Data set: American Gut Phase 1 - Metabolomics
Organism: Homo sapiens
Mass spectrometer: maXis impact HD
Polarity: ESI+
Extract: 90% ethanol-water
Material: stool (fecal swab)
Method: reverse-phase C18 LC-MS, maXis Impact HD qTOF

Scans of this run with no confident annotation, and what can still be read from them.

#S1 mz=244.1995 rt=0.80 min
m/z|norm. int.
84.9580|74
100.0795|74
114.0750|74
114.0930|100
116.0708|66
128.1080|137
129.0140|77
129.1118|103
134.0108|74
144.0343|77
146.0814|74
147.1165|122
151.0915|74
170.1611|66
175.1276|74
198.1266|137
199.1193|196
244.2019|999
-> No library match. No confident formula.

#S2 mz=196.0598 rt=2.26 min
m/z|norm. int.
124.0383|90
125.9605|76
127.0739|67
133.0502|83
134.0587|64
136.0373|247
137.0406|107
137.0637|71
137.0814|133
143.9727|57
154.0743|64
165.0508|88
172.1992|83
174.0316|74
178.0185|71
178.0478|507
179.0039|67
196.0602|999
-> Ion formula probably C9H10NO4+.

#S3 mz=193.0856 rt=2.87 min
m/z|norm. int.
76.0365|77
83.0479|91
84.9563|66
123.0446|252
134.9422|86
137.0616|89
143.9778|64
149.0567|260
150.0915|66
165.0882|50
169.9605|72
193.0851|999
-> Ion formula probably C11H13O3+.

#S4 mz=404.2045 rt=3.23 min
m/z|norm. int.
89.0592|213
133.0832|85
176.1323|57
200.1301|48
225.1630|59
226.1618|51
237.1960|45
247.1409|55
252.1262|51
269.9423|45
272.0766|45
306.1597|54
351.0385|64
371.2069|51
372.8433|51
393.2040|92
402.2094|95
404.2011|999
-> Ion formula probably C20H31NNaO6+. Another ion of the same compound would help confirm this.

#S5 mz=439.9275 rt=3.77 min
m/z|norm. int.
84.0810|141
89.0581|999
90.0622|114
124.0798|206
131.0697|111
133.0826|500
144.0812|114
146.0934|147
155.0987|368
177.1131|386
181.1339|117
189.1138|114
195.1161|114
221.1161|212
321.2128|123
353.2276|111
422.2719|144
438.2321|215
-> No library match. No confident formula. Fragments with one fitting formula: 131.0697 C6H11O3+, 84.0810 C5H10N+.

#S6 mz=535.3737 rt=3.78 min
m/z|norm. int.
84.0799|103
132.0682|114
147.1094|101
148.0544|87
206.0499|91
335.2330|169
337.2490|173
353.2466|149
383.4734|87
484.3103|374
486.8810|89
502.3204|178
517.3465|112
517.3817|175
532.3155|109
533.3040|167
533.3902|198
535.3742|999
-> Composition C30H51N2O6+; not identified further. This scan alone may not settle the call.

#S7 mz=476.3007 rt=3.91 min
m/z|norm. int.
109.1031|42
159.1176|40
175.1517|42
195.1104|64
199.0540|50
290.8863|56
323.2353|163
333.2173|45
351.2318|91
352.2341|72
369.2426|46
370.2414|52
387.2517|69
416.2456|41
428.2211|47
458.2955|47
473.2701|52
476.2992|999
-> Ion formula probably C27H42NO6+.

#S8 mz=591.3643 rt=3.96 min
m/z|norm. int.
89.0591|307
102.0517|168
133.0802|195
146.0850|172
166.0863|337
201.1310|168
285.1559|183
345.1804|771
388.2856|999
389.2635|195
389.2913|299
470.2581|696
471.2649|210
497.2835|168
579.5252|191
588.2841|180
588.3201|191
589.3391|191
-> Ion formula probably C32H51N2O8+. This scan alone may not settle the call.

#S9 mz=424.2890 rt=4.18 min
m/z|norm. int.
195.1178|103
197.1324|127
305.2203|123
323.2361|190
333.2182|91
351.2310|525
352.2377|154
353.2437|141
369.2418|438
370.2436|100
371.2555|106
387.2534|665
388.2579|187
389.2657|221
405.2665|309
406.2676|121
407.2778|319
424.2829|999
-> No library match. No confident formula.

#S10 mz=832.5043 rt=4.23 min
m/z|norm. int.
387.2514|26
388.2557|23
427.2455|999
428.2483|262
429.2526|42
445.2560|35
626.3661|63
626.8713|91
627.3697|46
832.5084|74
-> Ion formula probably C48H72NaO10+. The selected precursor is its M+1 isotope peak.

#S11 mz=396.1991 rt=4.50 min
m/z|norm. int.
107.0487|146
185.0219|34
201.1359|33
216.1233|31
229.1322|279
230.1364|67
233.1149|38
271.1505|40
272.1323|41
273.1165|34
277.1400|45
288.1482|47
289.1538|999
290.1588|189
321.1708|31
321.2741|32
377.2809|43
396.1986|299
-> Ion formula probably C18H31NNaO7+. Another ion of the same compound would help confirm this.

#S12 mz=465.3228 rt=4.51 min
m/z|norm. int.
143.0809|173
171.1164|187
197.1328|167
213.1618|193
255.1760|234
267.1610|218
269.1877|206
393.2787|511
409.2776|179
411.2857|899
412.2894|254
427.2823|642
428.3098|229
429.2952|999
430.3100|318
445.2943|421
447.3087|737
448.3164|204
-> Ion formula probably C27H45O6+. This scan alone may not settle the call.

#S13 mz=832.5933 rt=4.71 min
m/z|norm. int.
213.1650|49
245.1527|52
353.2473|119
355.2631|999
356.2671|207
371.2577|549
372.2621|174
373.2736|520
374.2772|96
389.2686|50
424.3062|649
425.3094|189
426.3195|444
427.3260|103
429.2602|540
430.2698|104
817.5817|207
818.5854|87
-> Ion formula probably C48H82NO10+.
Assigned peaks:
  245.1527 C16H21O2+
  353.2473 C24H33O2+
  355.2631 C24H35O2+
  371.2577 C24H35O3+
  373.2736 C24H37O3+
  389.2686 C24H37O4+
  426.3195 C24H44NO5+
  429.2602 C26H37O5+
  430.2698 C26H38O5+•

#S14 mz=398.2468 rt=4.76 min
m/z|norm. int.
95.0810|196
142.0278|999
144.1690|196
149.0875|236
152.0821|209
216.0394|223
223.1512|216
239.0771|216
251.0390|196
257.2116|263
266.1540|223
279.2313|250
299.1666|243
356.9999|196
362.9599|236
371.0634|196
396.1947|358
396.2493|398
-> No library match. No confident formula.

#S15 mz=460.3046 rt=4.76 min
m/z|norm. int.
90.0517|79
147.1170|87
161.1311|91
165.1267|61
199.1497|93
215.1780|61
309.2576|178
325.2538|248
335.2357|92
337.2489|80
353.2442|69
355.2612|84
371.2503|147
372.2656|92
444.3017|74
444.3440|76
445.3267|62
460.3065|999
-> Ion formula probably C27H42NO5+.

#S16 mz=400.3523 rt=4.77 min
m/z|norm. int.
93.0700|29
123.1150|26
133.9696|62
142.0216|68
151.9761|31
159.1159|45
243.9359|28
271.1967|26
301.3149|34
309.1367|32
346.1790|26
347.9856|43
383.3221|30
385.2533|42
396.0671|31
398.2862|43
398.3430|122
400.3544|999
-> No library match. No confident formula. Fragments with one fitting formula: 159.1159 C12H15+, 93.0700 C7H9+.

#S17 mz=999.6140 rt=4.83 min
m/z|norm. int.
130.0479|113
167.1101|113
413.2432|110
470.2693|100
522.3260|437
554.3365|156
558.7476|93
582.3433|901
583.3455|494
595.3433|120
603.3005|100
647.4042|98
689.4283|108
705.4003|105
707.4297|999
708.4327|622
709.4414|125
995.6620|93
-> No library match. No confident formula.

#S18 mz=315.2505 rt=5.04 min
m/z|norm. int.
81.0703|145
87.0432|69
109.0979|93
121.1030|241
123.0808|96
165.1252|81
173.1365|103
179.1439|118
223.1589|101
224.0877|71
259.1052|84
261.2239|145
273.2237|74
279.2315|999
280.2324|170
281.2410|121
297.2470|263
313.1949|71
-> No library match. No confident formula. Fragments with one fitting formula: 87.0432 C4H7O2+, 81.0703 C6H9+.

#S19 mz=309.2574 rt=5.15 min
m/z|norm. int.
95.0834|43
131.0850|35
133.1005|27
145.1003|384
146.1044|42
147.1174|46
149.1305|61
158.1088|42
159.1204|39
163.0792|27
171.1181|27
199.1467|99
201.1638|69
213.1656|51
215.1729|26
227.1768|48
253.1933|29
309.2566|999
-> Ion formula probably C23H33+. Possibly formed in the source.
Assigned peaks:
  131.0850 C10H11+
  133.1005 C10H13+
  145.1003 C11H13+
  158.1088 C12H14+•
  199.1467 C15H19+
  201.1638 C15H21+
  253.1933 C19H25+ loss of C4H8
  309.2566 precursor

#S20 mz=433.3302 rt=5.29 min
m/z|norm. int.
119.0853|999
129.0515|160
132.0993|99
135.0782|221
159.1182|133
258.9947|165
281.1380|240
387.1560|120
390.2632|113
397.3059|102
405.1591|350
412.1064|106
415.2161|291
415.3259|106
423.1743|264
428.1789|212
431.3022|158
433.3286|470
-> Ion formula probably C27H45O4+. Some main peaks are unassigned, so the spectrum may be mixed.

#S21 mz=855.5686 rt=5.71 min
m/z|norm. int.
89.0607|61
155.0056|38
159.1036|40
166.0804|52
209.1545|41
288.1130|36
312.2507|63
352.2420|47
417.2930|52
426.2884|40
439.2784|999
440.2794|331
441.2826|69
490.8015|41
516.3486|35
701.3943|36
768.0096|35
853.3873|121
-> Ion C42H80N4NaO12+, likely [2M+Na]+ of C21H40N2O6; structure open. Another ion of the same compound would help confirm this.
Assigned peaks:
  352.2420 C15H34N3O6+
  426.2884 C29H36N3+

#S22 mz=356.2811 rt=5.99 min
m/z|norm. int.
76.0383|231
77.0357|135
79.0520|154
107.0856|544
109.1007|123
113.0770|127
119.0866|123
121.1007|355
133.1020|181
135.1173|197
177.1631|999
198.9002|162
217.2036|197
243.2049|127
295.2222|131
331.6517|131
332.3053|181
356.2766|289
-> Ion formula probably C20H38NO4+. This scan alone may not settle the call.

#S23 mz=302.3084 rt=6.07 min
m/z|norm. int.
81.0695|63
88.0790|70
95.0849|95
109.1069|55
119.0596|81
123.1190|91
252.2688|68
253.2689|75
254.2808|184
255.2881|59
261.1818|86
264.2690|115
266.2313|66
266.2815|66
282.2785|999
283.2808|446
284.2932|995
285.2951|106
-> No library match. No confident formula. Fragments with one fitting formula: 95.0849 C7H11+, 81.0695 C6H9+.

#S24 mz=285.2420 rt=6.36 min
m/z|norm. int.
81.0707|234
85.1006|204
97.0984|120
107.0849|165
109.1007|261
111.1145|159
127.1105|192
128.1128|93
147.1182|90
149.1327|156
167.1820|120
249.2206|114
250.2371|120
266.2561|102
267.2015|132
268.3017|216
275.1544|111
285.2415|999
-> Ion formula probably C17H33O3+.

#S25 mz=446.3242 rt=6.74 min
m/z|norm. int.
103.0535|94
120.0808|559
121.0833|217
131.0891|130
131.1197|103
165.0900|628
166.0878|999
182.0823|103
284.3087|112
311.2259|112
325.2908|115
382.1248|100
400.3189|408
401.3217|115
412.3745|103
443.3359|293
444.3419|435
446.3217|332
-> Ion formula probably C27H44NO4+.
